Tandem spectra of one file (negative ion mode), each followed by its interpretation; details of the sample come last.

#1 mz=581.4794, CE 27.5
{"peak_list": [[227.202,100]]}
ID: Best ion formula, uncertain: C35H65O6-.
Fragment ions: 227.202 C14H27O2-

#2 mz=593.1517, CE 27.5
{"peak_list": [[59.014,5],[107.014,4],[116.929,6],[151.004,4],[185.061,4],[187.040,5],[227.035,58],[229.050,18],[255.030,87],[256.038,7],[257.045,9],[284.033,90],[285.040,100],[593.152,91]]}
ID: Tentatively kaempferol-3-O-rutinoside, CC1OC(OCC2OC(Oc3c(-c4ccc(O)cc4)oc4cc(O)cc(O)c4c3=O)C(O)C(O)C2O)C(O)C(O)C1O or a related isomer (C27H30O15, [M-H]-).
Candidates for C27H30O15 [M-H]-, with the chance of each: kaempferol-3-O-rutinoside, CC1OC(OCC2OC(Oc3c(-c4ccc(O)cc4)oc4cc(O)cc(O)c4c3=O)C(O)C(O)C2O)C(O)C(O)C1O, p=67%; Kaempferol-3-O-glucoside-3''-rhamnoside, CC1OC(OC2C(O)C(CO)OC(Oc3c(-c4ccc(O)cc4)oc4cc(O)cc(O)c4c3=O)C2O)C(O)C(O)C1O, p=3%; Kaempferol-7-O-neohesperidoside, CC1OC(OC2C(Oc3c(-c4ccc(O)cc4)oc4cc(O)cc(O)c4c3=O)OC(CO)C(O)C2O)C(O)C(O)C1O, p=3%; something else, p=27%
Fragment ions: 593.152 precursor; 285.040 C15H9O6-; 284.033 C15H8O6-•; 257.045 C14H9O5-; 229.050 C13H9O4-; 227.035 C13H7O4-; 187.040 C11H7O3-; 185.061 C12H9O2-; 59.014 C2H3O2-

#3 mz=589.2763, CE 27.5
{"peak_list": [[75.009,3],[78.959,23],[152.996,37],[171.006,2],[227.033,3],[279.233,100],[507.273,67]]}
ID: Ranked ion formulas (unconfirmed): C28H46O11P- (score 0.30, explains 100%). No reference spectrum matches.

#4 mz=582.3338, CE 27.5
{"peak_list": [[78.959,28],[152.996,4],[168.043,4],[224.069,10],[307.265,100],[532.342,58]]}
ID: A weak lead: LPC 20:2 or its isomer PC O-20:2, C28H54NO7P, [M+Cl]-.
Fragment ions: 307.265 C20H35O2-

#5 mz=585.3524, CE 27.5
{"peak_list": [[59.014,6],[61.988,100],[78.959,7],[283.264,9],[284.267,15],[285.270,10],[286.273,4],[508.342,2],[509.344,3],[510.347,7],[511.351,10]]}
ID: Mass differences fit C2H2O3 to 511.351. Small ions: 59.014 C2H3O2-. No formula scored well. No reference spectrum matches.

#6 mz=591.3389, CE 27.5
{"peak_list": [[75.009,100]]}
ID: Best ion formula, uncertain: C29H51O12-.
Fragment ions: 75.009 C2H3O3-

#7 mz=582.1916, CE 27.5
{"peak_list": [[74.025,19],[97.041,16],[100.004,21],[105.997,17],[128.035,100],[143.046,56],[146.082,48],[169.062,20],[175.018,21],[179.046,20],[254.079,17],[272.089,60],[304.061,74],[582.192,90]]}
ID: C21H36N5O10S2-; most likely C21H37N5O10S2 as [M-H]-. No structure assigned.
Fragment ions: 582.192 precursor; 179.046 C8H7N2O3-; 169.062 C7H9N2O3-; 146.082 C6H12NO3-; 143.046 C5H7N2O3-; 128.035 C5H6NO3-; 105.997 C2H4NO2S-; 100.004 C3H2NO3-; 97.041 C4H5N2O-; 74.025 C2H4NO2-

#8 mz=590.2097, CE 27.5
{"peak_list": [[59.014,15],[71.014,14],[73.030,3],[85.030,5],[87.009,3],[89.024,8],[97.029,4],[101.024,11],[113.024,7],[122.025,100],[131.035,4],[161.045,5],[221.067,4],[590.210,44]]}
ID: Ranked ion formulas (unconfirmed): C25H36NO15- (score 0.87, explains 100%); C26H40NO10S2- (score 0.11, explains 100%). Under C25H36NO15-: fragments: 221.067 C8H13O7-, 161.045 C6H9O5-, 122.025 C6H4NO2-, 113.024 C5H5O3-, 101.024 C4H5O3-, 89.024 C3H5O3-, 85.030 C4H5O2-, 71.014 C3H3O2-, 59.014 C2H3O2-. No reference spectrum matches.

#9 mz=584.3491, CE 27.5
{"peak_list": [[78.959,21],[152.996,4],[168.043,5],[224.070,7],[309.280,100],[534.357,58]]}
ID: A weak lead: LPC 20:1 or its isomer PC O-20:1, C28H56NO7P, [M+Cl]-.
Fragment ions: 309.280 C20H37O2-

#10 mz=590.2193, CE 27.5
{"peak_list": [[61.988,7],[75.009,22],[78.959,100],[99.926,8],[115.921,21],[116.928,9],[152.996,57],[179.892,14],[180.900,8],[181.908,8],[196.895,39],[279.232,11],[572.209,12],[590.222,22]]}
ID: Mass differences fit H2O to 572.209. Small ions: 75.009 C2H3O3-. No formula scored well. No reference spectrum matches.

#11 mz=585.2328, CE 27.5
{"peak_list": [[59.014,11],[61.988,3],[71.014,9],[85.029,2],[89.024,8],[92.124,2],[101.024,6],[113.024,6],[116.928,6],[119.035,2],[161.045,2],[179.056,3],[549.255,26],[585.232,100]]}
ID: Mass differences fit HCl to 549.255. Small ions: 119.035 C4H7O4-, 113.024 C5H5O3-, 101.024 C4H5O3-, 89.024 C3H5O3-, 85.029 C4H5O2-, 71.014 C3H3O2-, 59.014 C2H3O2-. No formula scored well. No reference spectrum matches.

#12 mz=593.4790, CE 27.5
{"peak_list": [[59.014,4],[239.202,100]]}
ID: Best ion formula, uncertain: C36H65O6-.
Fragment ions: 239.202 C15H27O2-

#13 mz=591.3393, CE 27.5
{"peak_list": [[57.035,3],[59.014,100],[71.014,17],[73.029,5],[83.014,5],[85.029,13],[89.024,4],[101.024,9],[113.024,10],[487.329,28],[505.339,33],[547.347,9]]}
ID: C29H51O12-; most likely C29H52O12 as [M-H]-. No structure assigned.
Fragment ions: 547.347 C28H51O10- (CO2 lost); 505.339 C26H49O9- (C3H2O3 lost); 487.329 C26H47O8-; 113.024 C5H5O3-; 101.024 C4H5O3-; 85.029 C4H5O2-; 83.014 C4H3O2-; 73.029 C3H5O2-; 71.014 C3H3O2-; 59.014 C2H3O2-

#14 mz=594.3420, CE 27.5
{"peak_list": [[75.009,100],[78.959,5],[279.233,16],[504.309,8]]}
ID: Ranked ion formulas (unconfirmed): C28H53NO10P- (score 0.83, explains 100%). The first would be C28H54NO10P as [M-H]-. Under C28H53NO10P-: fragments: 504.309 C25H47NO7P-, 279.233 C18H31O2-, 78.959 O3P-, 75.009 C2H3O3-. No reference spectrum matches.

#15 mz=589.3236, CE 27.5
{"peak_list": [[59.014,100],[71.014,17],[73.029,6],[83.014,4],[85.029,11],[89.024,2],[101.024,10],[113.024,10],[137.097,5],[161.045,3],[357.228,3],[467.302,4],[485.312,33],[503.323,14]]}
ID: C29H49O12-; most likely C29H50O12 as [M-H]-. No structure assigned.
Fragment ions: 503.323 C26H47O9- (C3H2O3 lost); 485.312 C26H45O8-; 137.097 C9H13O-; 113.024 C5H5O3-; 101.024 C4H5O3-; 85.029 C4H5O2-; 73.029 C3H5O2-; 71.014 C3H3O2-; 59.014 C2H3O2-

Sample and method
Species named by the depositors: Triticum aestivum
Instrument: Q Exactive
Study: Reference metabolome of Triticum aestivum, several tissues, redundant spectra removed
